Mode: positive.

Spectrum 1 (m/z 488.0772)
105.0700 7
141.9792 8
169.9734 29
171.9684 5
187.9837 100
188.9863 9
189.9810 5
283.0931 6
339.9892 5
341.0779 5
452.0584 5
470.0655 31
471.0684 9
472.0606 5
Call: Tentative composition C22H22N3O4S3+. Estimated probability 0.57. RT = 4.9 min.
Annotated peaks: 470.0655: C22H20N3O3S3+; 452.0584: C22H18N3O2S3+; 187.9837: C6H6NO2S2+; 169.9734: C6H4NOS2+; 141.9792: C5H4NS2+; 105.0700: C8H9+

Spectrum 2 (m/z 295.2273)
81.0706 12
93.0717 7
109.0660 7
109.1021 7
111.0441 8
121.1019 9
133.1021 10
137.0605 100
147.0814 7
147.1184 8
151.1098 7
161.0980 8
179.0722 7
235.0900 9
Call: Tentative composition C18H31O3+. Estimated probability 0.67. RT = 5.2 min.
Annotated peaks: 161.0980: C11H13O+; 147.1184: C11H15+; 147.0814: C10H11O+; 137.0605: C8H9O2+; 133.1021: C10H13+; 121.1019: C9H13+; 111.0441: C6H7O2+; 109.1021: C8H13+; 109.0660: C7H9O+; 93.0717: C7H9+; 81.0706: C6H9+

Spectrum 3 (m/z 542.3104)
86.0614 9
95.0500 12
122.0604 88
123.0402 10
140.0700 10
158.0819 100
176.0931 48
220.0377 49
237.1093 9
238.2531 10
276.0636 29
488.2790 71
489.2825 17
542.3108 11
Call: Tentative composition C24H49NO10P+. Estimated probability 0.70. RT = 5.9 min.
Annotated peaks: 488.2790: C24H43NO7P+; 238.2531: C16H32N+; 176.0931: C7H14NO4+; 158.0819: C7H12NO3+; 140.0700: C7H10NO2+; 122.0604: C7H8NO+; 95.0500: C6H7O+; 86.0614: C4H8NO+

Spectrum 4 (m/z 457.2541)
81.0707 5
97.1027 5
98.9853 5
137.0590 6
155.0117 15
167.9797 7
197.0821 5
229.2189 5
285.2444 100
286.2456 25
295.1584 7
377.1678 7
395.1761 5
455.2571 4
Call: Tentatively the lipid LPG 14:0 (C20H41O9P, [M+H]+). Estimated probability 0.64. RT = 6.0 min.
Annotated peaks: 285.2444: C17H33O3+; 229.2189: C14H29O2+; 197.0821: C10H13O4+; 137.0590: C8H9O2+; 98.9853: H4O4P+; 97.1027: C7H13+; 81.0707: C6H9+

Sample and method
Organism: Ceratotherium simum simum
MS platform: maXis
Preparation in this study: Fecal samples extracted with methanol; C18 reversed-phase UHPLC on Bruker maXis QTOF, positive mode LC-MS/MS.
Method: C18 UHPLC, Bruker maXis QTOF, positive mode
Material: feces
Extract: methanol
Title: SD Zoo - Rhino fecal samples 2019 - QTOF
